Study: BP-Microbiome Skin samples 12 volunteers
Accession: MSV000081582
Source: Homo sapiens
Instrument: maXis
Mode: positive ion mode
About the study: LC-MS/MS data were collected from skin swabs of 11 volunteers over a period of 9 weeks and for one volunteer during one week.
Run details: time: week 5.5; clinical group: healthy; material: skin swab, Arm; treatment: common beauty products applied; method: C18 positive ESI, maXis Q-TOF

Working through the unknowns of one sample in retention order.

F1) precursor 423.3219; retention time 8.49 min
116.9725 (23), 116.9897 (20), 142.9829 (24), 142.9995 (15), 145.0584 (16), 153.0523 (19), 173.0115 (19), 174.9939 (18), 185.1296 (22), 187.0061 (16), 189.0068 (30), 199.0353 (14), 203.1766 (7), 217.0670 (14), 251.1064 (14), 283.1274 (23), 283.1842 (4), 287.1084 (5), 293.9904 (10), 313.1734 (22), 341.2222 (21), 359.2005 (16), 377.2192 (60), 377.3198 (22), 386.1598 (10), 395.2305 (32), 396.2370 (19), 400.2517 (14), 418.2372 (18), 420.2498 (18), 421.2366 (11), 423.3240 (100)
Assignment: Tentative composition C27H44NaO2+. Another ion of the same compound would help confirm this. Some main peaks are unassigned, so the spectrum may be mixed.

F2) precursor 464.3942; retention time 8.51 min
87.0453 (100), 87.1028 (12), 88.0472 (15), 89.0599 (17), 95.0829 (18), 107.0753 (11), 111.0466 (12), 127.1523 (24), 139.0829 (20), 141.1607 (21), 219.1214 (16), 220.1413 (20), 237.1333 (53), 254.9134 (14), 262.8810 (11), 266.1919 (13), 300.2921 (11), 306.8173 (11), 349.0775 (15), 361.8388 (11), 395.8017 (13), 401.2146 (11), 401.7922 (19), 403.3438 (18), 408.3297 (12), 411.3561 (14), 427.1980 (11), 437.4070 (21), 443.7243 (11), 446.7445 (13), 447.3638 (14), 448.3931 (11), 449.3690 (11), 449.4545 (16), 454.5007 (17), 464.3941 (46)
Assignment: Mass differences fit C4H8 to 408.3297. Small ions: 89.0599 C4H9O2+, 87.0453 C4H7O2+. Often a marker: 89.0599 (polyethylene glycol unit); isomers are possible. Formula candidates: C25H54NO6+ (score 0.23, explains 36%).

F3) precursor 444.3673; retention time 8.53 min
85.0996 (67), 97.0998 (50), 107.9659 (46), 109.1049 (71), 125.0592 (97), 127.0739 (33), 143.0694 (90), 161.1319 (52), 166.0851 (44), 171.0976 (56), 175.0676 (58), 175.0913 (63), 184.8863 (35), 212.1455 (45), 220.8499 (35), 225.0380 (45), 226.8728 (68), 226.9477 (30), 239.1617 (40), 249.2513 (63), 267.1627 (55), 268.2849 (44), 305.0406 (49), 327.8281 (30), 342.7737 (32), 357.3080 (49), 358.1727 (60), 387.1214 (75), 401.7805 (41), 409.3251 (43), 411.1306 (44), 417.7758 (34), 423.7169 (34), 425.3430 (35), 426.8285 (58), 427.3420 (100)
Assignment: Tentative composition C25H50NO5+. A better scan would help confirm this.

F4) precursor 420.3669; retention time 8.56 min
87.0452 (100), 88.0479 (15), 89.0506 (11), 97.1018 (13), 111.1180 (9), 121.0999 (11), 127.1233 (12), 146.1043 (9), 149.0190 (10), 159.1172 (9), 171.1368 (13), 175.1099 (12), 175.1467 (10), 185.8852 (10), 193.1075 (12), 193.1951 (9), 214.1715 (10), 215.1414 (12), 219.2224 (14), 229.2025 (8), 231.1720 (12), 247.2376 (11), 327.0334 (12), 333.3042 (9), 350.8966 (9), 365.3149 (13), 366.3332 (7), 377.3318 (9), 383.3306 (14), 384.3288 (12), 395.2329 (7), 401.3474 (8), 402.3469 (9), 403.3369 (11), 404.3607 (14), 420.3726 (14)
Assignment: Small ions: 159.1172 C12H15+, 127.1233 C7H15N2+, 111.1180 C8H15+, 97.1018 C7H13+, 87.0452 C4H7O2+. Formula candidates: C23H50NO5+ (score 0.30, explains 45%).

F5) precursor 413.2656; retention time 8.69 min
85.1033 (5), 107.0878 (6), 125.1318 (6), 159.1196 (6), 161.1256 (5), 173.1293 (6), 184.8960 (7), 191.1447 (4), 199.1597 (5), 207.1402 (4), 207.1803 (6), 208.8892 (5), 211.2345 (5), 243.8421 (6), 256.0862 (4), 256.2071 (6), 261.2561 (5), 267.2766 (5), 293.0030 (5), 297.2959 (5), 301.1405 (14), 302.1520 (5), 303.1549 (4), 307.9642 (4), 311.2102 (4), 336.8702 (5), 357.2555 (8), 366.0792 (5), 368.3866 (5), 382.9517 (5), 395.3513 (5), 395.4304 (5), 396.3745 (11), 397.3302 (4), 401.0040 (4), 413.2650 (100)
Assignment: The ion is C24H38NaO4+. A better scan would help confirm this.

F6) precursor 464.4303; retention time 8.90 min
85.1014 (5, C6H13+), 88.9567 (5), 89.0618 (4), 89.1087 (3), 90.9761 (5), 97.1010 (5, C7H13+), 107.0712 (4, C4H11O3+), 111.1137 (4), 124.0843 (4), 125.1362 (7), 133.0829 (22), 151.0976 (5, C6H15O4+), 155.1821 (3), 156.1867 (4), 158.9655 (4), 169.1943 (4), 177.1073 (7), 183.2142 (4), 195.1257 (7), 226.9506 (3), 272.1965 (5), 278.8918 (4), 297.3163 (3), 341.3552 (4), 364.2138 (5), 366.9352 (4), 367.2514 (4), 374.2869 (6), 386.0738 (4), 400.8246 (3), 421.3712 (4), 447.4046 (100, C26H55O5+ loss of NH3), 447.4594 (4), 448.4099 (28), 449.4045 (16), 464.4327 (8, C26H58NO5+ precursor)
Assignment: Likely formula C26H54O5 ([M+NH4]+, ion C26H58NO5+). A better scan would help confirm this. Confidence 0.70.
Candidates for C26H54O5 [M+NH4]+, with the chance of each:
2-[2-[2-(2-octadecoxyethoxy)ethoxy]ethoxy]ethanol, CCCCCCCCCCCCCCCCCCOCCOCCOCCOCCO: 24%
something else: 76%

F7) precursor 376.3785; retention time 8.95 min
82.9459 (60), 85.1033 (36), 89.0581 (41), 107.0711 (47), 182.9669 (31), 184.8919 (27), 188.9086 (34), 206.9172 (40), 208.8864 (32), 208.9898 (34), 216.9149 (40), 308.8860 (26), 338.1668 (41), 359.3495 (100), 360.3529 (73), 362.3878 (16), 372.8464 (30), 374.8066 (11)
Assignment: The ion is C22H50NO3+. A better scan would help confirm this. Some main peaks are unassigned, so the spectrum may be mixed.

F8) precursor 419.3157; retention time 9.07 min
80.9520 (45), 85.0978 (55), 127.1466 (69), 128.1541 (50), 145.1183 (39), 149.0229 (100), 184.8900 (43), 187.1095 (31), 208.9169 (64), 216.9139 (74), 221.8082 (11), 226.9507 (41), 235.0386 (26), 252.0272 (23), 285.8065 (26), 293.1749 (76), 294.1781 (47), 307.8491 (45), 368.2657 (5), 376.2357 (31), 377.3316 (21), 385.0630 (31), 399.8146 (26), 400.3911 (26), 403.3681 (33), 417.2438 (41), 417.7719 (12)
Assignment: Tentative composition C26H43O4+. Some main peaks are unassigned, so the spectrum may be mixed.

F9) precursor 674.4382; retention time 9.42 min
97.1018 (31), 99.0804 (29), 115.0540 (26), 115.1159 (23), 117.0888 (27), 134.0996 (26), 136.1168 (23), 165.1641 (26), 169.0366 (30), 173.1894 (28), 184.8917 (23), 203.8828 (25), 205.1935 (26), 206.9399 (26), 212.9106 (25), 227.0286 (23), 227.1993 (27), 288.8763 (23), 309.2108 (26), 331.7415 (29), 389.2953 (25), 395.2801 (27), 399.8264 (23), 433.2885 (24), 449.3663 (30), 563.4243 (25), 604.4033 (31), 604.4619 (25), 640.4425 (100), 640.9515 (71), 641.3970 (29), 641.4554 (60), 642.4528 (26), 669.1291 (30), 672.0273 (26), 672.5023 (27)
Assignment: Small ions: 173.1894 C11H25O+, 165.1641 C12H21+, 115.0540 C9H7+, 97.1018 C7H13+.

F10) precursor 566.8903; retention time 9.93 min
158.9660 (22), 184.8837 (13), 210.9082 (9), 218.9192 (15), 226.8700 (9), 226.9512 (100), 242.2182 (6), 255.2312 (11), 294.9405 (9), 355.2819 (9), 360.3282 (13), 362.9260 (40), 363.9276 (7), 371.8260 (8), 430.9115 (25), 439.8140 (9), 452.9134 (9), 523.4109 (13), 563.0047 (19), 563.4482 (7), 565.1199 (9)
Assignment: Reads as inorganic or metal-containing ion. Confidence 0.80.

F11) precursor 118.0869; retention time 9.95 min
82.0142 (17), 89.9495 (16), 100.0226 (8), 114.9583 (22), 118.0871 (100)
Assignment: Tentative composition C5H12NO2+. A better scan would help confirm this.

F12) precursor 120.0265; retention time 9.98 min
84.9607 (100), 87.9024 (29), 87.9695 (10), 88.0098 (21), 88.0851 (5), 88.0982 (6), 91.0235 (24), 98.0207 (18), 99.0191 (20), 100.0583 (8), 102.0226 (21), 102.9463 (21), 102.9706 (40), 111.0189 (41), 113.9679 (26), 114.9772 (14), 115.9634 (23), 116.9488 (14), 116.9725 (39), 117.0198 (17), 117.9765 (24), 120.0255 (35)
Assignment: Reads as inorganic or metal-containing ion. A better scan would help confirm this. Confidence 0.77.

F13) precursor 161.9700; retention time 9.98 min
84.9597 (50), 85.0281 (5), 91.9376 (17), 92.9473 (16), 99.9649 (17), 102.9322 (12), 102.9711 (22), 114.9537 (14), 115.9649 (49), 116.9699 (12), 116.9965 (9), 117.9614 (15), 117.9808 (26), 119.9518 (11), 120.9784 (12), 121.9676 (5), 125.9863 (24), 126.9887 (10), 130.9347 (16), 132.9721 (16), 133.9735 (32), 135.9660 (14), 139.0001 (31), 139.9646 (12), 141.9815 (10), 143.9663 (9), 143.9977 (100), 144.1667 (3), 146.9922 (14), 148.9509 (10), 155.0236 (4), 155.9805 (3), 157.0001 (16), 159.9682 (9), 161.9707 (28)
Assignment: Reads as inorganic or metal-containing ion. A better scan would help confirm this. Confidence 0.78.

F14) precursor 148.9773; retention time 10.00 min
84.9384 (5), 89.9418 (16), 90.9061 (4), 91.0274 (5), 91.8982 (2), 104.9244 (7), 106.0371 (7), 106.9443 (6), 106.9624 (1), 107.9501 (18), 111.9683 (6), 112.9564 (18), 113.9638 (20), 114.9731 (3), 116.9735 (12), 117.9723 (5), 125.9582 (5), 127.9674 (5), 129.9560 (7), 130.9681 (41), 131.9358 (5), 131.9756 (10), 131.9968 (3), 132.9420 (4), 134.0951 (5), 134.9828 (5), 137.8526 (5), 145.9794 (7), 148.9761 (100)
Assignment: Reads as inorganic or metal-containing ion. Confidence 0.80.
